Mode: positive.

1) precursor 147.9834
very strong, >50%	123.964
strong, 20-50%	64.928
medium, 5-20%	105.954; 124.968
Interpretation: Reads as inorganic or metal-containing ion. It comes off at 706 s.

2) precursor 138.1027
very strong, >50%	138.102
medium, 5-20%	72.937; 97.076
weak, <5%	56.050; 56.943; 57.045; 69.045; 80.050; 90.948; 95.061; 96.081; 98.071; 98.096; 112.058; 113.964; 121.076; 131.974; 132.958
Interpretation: Composition C7H12N3+; not identified further. It comes off at 707 s.

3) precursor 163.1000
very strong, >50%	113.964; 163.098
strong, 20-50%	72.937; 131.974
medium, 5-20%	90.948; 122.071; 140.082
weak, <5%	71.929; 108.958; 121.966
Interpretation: Unknown. It comes off at 706 s.

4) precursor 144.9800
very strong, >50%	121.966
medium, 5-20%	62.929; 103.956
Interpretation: Reads as inorganic or metal-containing ion. A better scan would help confirm this. It comes off at 704 s.

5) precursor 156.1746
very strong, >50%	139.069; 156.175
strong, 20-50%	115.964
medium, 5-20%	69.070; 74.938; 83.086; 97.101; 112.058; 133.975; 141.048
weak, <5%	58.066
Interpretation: Best ion formula, uncertain: C10H22N+. It comes off at 705 s.

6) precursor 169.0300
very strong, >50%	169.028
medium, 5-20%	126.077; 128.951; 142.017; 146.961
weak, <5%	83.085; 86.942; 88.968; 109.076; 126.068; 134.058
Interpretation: No annotation. It comes off at 704 s.

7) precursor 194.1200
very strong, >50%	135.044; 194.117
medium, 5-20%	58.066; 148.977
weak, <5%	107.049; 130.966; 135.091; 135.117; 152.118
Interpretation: Likely formula C11H15NO2 ([M+H]+, ion C11H16NO2+). It comes off at 705 s.
Candidates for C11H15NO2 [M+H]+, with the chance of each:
  Butyl 4-aminobenzoate, CCCCOC(=O)c1ccc(N)cc1, p=0.35
  pentyl pyridine-4-carboxylate, CCCCCOC(=O)c1ccncc1, p=0.04
  other, p=0.61
Fragment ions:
  58.066: C3H8N+ loss of C8H8O2
  107.049: C7H7O+ loss of C4H9NO
  135.044: C8H7O2+ loss of C3H9N
  135.117: C10H15+ loss of CHNO2
  194.117: C11H16NO2+ (precursor)

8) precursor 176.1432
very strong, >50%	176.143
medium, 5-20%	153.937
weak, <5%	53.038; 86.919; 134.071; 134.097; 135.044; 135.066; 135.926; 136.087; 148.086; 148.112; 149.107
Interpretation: Best ion formula, uncertain: C12H18N+. A better scan would help confirm this. It comes off at 705 s.

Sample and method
Mass spectrometer: Q Exactive
Method: C18 reverse phase, positive mode, Q Exactive
Run type: blank
Dataset: ONR Primary - Rat - plasma
Tags: GNPS, ONR, sleep, metabolomics
